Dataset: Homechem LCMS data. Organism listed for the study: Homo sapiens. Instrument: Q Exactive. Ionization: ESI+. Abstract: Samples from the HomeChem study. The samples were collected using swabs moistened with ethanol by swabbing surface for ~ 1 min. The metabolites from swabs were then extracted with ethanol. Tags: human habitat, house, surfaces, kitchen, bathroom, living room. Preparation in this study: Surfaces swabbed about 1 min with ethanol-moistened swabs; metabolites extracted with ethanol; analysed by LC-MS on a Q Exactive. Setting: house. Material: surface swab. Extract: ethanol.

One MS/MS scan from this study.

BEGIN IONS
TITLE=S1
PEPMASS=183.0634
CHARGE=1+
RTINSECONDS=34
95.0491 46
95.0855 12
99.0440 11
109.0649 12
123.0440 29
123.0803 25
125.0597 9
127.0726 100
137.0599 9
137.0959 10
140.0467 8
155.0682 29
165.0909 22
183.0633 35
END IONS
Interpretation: Neutral losses: CO to 155.0682. By mass alone: 125.0597 C7H9O2+, 123.0440 C7H7O2+, 109.0649 C7H9O+, 99.0440 C5H7O2+, 95.0855 C7H11+, 95.0491 C6H7O+. No formula scored well. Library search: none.
